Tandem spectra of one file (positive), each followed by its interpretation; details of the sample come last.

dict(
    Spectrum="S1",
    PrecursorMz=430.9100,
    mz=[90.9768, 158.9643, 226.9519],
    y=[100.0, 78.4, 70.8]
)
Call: Likely inorganic or metal-containing ion. tR 12.9 min.

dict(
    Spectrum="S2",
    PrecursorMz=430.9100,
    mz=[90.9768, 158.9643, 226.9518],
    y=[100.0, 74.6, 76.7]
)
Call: Likely inorganic or metal-containing ion. tR 13.0 min.

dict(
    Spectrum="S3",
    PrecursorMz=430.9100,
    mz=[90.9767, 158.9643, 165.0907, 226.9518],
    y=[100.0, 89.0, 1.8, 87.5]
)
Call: Likely inorganic or metal-containing ion. tR 12.8 min.

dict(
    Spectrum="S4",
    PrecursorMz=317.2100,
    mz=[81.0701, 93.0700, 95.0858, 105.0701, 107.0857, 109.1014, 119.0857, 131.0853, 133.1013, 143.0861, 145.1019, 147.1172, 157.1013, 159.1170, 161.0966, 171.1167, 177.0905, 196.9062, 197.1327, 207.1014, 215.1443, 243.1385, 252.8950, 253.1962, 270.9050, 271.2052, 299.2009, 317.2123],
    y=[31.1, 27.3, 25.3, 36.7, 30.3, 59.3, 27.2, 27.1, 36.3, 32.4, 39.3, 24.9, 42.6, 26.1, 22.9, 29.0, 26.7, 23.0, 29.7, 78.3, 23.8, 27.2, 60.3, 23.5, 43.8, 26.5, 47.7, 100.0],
    assignment=["C6H9+", "C7H9+", "C7H11+", "C8H9+", "C8H11+", "C8H13+", "C9H11+", "", "C10H13+", "C11H11+", "", "C11H15+", "C12H13+", "C12H15+", "C11H13O+", "C13H15+", "C11H13O2+", "", "C15H17+", "C12H15O3+", "C15H19O+", "C16H19O2+", "", "C19H25+", "", "C19H27O+", "C20H27O2+", "C20H29O3+ (precursor)"]
)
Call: Tentative composition C20H29O3+. tR 13.3 min.

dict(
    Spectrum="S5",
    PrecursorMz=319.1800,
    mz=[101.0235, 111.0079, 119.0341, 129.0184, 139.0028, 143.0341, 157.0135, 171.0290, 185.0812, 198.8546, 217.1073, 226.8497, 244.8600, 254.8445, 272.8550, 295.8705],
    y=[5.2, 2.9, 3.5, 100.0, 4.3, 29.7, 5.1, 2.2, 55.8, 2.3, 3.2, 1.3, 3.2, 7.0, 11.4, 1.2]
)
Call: Small ions: 101.0235 C4H5O3+. No confident formula. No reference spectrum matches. tR 13.1 min.

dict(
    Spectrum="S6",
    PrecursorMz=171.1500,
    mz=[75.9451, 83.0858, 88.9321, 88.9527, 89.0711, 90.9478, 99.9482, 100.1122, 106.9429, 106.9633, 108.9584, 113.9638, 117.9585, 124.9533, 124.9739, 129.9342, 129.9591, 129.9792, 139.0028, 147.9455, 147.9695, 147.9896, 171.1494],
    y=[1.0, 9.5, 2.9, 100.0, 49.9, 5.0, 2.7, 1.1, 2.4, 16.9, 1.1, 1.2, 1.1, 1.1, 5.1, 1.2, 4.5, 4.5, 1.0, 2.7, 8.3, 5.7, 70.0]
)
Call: Likely formula C9H18N2O ([M+H]+, ion C9H19N2O+). tR 13.2 min.

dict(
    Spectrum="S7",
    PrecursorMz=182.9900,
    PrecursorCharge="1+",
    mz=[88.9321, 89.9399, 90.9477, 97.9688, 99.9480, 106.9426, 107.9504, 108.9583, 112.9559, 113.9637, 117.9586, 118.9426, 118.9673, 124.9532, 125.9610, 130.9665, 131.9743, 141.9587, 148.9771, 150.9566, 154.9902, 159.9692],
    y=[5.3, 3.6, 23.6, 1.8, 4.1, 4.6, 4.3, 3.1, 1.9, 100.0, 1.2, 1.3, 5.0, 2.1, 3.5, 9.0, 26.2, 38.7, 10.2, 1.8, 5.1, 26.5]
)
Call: Likely inorganic or metal-containing ion. tR 13.1 min.

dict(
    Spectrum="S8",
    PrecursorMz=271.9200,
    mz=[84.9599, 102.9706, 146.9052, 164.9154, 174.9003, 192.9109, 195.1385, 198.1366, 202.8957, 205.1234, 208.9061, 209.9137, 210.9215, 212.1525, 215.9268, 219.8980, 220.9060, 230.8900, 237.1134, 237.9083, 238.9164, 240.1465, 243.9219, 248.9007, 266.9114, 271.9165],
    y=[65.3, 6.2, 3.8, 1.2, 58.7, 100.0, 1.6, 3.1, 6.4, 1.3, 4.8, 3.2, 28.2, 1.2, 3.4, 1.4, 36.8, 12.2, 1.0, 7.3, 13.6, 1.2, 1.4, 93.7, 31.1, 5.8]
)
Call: Likely inorganic or metal-containing ion. tR 13.2 min.

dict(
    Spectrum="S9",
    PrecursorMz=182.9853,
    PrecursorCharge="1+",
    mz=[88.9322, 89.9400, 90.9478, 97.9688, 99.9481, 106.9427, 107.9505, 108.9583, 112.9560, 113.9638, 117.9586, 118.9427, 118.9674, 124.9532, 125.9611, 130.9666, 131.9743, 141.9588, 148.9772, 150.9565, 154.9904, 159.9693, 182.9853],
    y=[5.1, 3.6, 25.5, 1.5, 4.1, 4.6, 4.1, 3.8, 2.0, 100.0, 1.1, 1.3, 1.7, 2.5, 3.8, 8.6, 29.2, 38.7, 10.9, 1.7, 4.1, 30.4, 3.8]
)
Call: Likely inorganic or metal-containing ion. tR 13.2 min.

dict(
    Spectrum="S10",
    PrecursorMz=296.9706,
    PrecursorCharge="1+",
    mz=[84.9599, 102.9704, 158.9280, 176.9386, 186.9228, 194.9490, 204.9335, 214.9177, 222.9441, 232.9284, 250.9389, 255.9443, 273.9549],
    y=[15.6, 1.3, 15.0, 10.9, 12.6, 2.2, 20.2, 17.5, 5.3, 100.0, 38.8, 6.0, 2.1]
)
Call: Likely inorganic or metal-containing ion. tR 13.2 min.

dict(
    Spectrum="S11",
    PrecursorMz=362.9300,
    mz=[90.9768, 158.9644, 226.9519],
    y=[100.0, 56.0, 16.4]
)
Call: Likely salt cluster ion: C2H9O10SNa6+. tR 12.9 min.

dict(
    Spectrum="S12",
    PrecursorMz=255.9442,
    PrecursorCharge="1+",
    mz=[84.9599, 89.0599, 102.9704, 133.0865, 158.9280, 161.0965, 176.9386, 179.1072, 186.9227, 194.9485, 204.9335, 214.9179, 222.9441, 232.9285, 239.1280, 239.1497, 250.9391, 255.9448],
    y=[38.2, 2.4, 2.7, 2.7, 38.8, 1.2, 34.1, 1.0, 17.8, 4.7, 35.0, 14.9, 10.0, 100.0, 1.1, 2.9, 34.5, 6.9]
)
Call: Likely inorganic or metal-containing ion. tR 13.3 min.

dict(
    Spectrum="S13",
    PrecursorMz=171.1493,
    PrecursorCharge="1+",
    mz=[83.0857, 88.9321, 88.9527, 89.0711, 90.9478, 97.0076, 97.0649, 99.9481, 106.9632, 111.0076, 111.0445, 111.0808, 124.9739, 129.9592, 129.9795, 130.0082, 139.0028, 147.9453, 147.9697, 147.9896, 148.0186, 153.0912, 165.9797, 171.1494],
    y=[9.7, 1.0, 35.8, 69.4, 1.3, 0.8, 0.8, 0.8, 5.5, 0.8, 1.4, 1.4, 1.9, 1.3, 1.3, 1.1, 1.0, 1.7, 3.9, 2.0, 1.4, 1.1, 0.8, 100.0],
    assignment=["C6H11+", "", "", "C3H9N2O+", "", "", "", "", "", "", "", "", "", "", "", "", "", "", "", "", "", "", "", "C9H19N2O+ (precursor)"]
)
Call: Likely formula C9H18N2O ([M+H]+, ion C9H19N2O+). tR 13.3 min.

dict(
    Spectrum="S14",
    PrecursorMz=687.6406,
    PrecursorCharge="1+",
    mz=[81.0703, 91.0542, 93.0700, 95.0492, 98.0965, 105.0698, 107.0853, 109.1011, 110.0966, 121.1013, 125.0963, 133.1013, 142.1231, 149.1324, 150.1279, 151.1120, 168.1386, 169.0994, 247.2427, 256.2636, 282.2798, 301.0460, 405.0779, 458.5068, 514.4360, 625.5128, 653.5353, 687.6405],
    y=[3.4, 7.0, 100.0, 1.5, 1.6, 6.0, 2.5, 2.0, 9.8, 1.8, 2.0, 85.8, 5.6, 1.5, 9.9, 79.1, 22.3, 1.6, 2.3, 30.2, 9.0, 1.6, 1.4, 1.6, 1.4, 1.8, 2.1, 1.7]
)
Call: Formula candidates: C44H83N2O3+, score 0.65. If right, neutral C44H82N2O3, [M+H]+. If C44H83N2O3+: peaks explained: 282.2798 C18H36NO+, 256.2636 C16H34NO+, 168.1386 C10H18NO+, 151.1120 C10H15O+, 150.1279 C10H16N+, 142.1231 C8H16NO+, 133.1013 C10H13+, 110.0966 C7H12N+, 105.0698 C8H9+, 93.0700 C7H9+, 91.0542 C7H7+. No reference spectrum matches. tR 12.8 min.

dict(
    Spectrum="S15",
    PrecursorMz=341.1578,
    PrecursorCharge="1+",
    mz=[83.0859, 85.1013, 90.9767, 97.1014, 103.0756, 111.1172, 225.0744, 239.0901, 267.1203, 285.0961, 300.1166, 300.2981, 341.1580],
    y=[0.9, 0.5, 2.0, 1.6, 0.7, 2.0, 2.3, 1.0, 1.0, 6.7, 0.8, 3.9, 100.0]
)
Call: Ion formula C15H26NaO7+; adduct and structure open. This scan alone may not settle the call. tR 13.1 min.

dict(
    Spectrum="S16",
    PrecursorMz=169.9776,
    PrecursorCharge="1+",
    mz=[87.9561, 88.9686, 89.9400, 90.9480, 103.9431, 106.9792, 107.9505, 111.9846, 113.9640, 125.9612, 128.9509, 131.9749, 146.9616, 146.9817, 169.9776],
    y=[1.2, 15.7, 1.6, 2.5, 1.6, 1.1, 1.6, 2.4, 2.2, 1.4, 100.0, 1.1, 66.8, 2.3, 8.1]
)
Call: Likely inorganic or metal-containing ion. tR 13.1 min.

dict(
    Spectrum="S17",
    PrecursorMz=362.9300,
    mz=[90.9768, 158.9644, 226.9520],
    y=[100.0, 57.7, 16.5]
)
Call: Likely salt cluster ion: C2H9O10SNa6+. tR 12.9 min.

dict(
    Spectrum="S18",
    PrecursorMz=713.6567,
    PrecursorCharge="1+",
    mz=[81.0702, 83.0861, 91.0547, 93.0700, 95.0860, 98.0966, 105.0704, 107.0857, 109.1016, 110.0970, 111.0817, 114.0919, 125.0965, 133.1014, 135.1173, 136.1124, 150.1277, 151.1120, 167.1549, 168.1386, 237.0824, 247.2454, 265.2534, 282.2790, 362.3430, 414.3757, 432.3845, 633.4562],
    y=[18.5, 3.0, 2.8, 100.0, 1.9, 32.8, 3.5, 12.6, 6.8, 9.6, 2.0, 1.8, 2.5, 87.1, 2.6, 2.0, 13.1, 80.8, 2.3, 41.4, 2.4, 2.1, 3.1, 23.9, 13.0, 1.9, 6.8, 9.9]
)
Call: Formula candidates: C46H85N2O3+, score 0.60. If right, neutral C46H84N2O3, [M+H]+. If C46H85N2O3+: main product ions: 432.3845 C28H50NO2+, 362.3430 C24H44NO+, 282.2790 C18H36NO+, 168.1386 C10H18NO+, 151.1120 C10H15O+, 150.1277 C10H16N+, 133.1014 C10H13+, 110.0970 C7H12N+, 109.1016 C8H13+, 107.0857 C8H11+, 98.0966 C6H12N+, 93.0700 C7H9+, 81.0702 C6H9+. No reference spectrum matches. tR 13.0 min.

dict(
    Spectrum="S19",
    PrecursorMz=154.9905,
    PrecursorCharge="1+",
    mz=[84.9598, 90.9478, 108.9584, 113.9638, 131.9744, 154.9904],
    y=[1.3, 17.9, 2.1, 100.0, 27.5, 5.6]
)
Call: Likely inorganic or metal-containing ion. tR 13.1 min.

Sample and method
Source given for the study: environmental samples
Acquired on: Q Exactive
Preparation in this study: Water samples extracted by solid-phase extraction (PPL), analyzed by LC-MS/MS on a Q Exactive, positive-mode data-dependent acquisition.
Extract: solid-phase extraction (PPL)
Setting: coral reef, Moorea
Material: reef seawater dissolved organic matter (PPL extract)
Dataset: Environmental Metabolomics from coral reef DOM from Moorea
